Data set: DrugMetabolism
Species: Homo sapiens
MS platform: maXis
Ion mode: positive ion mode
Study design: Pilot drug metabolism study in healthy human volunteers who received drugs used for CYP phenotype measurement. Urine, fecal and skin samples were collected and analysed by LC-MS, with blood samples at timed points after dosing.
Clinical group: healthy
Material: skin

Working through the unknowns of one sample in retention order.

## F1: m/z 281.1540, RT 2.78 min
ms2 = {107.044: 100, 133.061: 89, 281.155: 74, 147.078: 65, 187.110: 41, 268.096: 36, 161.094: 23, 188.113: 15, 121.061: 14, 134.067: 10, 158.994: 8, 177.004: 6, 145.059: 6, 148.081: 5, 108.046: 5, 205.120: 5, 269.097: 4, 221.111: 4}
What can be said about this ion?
Best ion formula, uncertain: C19H21O2+. Another ion of the same compound would help confirm this. Some main peaks are unassigned, so the spectrum may be mixed.

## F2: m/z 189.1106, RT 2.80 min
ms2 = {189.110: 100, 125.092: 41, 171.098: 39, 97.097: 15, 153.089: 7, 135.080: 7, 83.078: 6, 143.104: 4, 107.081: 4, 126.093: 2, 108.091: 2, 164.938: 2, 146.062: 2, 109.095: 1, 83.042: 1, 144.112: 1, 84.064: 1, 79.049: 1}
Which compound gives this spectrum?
Losses from the precursor: H2O to 171.098, 2 H2O to 153.089, CH2O2 to 143.104, 3 H2O to 135.080. Ion formula C9H17O4+; adduct and structure open. This scan alone may not settle the call.

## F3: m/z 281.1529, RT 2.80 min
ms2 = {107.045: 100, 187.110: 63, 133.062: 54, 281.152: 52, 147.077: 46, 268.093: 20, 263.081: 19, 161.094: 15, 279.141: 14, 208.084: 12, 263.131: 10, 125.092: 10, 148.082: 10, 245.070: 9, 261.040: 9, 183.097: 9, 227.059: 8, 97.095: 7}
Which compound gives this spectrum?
Best ion formula, uncertain: C19H21O2+. Some main peaks are unassigned, so the spectrum may be mixed.

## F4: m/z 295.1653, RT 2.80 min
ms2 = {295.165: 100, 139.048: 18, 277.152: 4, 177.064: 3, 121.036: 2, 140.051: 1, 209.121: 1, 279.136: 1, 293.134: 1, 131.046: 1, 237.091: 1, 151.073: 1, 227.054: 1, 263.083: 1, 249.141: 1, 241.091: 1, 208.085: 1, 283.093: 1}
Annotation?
Losses from the precursor: H2O to 277.152. Likely formula C15H22N2O4 ([M+H]+, ion C15H23N2O4+). (p = 0.83)

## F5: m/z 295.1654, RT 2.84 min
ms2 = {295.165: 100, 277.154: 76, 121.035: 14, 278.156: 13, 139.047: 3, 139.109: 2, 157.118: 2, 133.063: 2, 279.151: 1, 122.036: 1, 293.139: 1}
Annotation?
Losses from the precursor: H2O to 277.154. Formula candidates: C15H23N2O4+, score 0.88. If right, neutral C15H22N2O4, [M+H]+.

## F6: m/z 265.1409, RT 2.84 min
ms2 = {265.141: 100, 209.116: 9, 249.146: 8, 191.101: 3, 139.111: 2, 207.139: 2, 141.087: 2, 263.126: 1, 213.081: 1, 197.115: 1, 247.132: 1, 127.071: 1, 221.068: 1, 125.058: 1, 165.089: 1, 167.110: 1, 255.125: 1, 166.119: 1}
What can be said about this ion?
Best ion formula, uncertain: C15H21O4+. This scan alone may not settle the call.

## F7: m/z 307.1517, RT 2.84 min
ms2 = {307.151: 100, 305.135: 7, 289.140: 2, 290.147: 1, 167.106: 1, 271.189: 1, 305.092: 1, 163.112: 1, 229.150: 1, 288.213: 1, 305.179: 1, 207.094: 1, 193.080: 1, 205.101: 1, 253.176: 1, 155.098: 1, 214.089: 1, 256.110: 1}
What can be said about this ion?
Losses from the precursor: H2O to 289.140. Best ion formula, uncertain: C15H24NaO5+. This scan alone may not settle the call.

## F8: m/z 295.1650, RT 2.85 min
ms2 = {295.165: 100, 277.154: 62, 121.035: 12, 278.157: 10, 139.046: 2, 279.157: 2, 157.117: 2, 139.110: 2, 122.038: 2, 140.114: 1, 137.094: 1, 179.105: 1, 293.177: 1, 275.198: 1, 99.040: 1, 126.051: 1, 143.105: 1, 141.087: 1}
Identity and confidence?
Losses from the precursor: H2O to 277.154. Formula candidates: C15H23N2O4+, score 0.88. If right, neutral C15H22N2O4, [M+H]+.

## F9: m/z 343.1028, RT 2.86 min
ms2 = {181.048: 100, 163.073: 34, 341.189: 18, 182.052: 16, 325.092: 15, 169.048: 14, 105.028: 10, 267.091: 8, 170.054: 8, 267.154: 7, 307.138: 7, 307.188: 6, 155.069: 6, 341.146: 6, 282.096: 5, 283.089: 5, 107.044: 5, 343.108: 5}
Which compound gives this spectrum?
Losses from the precursor: H2O to 325.092, C6H10O5 to 181.048. Best ion formula, uncertain: C15H19O9+. This scan alone may not settle the call. (p = 0.77)

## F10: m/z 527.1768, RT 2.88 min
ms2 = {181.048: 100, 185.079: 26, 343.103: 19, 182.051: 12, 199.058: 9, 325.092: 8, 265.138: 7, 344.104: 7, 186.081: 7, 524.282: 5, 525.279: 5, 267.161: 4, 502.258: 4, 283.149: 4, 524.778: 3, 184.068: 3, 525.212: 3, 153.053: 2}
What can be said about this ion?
Fragment formulas: 343.103 C15H19O9+, 325.092 C15H17O8+, 199.058 C9H11O5+, 185.079 C9H13O4+, 181.048 C9H9O4+. [M+H]+ of C24H30O13; a weak lead is COc1cc(C(=O)OCC2OC(Oc3cc(OC)c(OC)c(OC)c3)C(O)C(O)C2O)cc(OC)c1O or something close to it. Class: Tannins. (p = 0.52).
Chance of each structure for C24H30O13 [M+H]+: COc1cc(C(=O)OCC2OC(Oc3cc(OC)c(OC)c(OC)c3)C(O)C(O)C2O)cc(OC)c1O (12%) | COc1cc(OC)c(OC2OC(COC(=O)c3cc(OC)c(O)c(OC)c3)C(O)C(O)C2O)c(OC)c1 (in silico) (4%) | other (84%)

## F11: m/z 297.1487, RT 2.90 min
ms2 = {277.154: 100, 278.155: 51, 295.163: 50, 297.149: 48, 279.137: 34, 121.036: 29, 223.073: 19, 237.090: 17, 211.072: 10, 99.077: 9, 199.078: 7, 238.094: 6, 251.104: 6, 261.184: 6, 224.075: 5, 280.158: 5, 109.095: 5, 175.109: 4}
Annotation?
Losses from the precursor: H2O to 279.137. Best ion formula, uncertain: C19H21O3+. Some main peaks are unassigned, so the spectrum may be mixed.

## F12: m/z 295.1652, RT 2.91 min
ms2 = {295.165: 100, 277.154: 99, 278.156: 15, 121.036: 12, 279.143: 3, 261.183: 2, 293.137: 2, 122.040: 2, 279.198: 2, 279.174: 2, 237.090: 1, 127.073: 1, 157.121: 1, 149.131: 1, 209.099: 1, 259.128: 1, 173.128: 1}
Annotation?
Losses from the precursor: H2O to 277.154. Formula candidates: C15H23N2O4+, score 0.92. If right, neutral C15H22N2O4, [M+H]+.

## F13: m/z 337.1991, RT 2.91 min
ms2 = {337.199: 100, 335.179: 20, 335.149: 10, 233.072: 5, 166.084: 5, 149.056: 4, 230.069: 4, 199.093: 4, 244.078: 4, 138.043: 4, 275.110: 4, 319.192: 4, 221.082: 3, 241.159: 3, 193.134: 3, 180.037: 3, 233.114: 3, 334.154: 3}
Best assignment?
Best ion formula, uncertain: C17H30NaO5+. The call may need more than this one scan.

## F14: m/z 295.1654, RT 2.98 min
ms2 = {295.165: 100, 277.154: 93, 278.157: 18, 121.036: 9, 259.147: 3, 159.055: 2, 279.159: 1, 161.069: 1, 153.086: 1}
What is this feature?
Losses from the precursor: H2O to 277.154. Formula candidates: C15H23N2O4+, score 0.82. If right, neutral C15H22N2O4, [M+H]+.

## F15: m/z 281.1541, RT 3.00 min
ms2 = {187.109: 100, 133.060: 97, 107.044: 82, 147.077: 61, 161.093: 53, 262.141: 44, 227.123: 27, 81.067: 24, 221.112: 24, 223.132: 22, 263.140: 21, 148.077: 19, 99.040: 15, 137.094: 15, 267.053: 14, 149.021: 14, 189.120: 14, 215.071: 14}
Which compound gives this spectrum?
Best ion formula, uncertain: C19H21O2+. Some main peaks are unassigned, so the spectrum may be mixed.

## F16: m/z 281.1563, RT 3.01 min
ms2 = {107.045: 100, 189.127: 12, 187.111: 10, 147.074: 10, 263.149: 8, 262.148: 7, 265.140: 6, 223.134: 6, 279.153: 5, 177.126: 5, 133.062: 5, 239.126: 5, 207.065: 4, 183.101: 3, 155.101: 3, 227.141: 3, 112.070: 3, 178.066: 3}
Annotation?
Best ion formula, uncertain: C19H21O2+. This scan alone may not settle the call. Some main peaks are unassigned, so the spectrum may be mixed.

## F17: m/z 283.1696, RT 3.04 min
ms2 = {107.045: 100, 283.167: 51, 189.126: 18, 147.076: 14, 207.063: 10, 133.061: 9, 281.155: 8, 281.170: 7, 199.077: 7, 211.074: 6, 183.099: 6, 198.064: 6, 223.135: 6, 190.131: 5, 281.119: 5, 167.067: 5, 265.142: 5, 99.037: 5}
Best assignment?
Best ion formula, uncertain: C19H23O2+. Some main peaks are unassigned, so the spectrum may be mixed.

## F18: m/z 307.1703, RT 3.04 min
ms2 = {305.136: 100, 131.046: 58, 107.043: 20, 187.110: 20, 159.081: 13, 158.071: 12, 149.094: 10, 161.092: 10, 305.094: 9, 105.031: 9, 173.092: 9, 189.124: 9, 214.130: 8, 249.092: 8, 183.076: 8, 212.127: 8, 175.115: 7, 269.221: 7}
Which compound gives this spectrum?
Ion formula C21H23O2+; adduct and structure open. This scan alone may not settle the call. Some main peaks are unassigned, so the spectrum may be mixed.

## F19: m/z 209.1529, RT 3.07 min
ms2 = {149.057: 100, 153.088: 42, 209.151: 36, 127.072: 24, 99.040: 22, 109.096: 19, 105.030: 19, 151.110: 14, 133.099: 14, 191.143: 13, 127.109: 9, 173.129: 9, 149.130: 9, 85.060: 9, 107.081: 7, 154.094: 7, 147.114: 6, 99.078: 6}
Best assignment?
Losses from the precursor: H2O to 191.143. Best ion formula, uncertain: C13H21O2+. Some main peaks are unassigned, so the spectrum may be mixed.

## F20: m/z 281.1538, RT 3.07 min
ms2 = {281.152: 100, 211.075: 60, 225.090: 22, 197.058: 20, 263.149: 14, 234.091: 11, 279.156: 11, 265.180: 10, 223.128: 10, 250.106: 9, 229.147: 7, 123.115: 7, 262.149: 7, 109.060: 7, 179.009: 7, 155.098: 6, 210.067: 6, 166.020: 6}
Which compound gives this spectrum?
Losses from the precursor: C4H8 to 225.090. Best ion formula, uncertain: C19H21O2+.

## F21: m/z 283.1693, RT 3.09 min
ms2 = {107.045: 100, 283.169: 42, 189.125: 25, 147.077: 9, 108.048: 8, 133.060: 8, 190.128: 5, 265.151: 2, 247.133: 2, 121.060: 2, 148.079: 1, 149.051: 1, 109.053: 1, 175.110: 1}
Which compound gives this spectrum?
Best ion formula, uncertain: C19H23O2+. This scan alone may not settle the call. Some main peaks are unassigned, so the spectrum may be mixed.

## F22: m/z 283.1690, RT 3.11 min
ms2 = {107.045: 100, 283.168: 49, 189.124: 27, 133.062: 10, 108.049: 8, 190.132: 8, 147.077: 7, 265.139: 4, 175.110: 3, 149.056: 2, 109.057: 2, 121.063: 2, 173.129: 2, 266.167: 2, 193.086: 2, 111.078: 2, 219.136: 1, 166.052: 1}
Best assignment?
Best ion formula, uncertain: C19H23O2+. This scan alone may not settle the call. Some main peaks are unassigned, so the spectrum may be mixed.

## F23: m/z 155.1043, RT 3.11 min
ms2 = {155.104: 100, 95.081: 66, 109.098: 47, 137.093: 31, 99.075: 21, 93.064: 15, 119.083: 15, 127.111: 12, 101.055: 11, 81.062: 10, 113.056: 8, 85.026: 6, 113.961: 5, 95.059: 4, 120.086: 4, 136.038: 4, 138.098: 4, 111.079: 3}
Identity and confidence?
Losses from the precursor: H2O to 137.093, 2 H2O to 119.083, C3H6 to 113.056, CH2O2 to 109.098.

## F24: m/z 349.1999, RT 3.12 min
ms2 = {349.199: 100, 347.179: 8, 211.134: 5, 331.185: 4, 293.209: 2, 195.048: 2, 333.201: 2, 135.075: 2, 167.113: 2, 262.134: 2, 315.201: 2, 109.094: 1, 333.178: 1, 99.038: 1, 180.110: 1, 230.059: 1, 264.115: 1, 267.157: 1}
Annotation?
Best ion formula, uncertain: C20H29O5+. This scan alone may not settle the call.

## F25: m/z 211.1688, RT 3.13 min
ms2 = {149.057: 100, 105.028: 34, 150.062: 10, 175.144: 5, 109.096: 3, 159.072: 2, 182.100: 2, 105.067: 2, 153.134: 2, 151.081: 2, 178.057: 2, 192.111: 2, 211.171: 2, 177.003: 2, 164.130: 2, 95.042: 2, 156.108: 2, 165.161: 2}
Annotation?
Ion formula C13H23O2+; adduct and structure open. This scan alone may not settle the call. Some main peaks are unassigned, so the spectrum may be mixed.
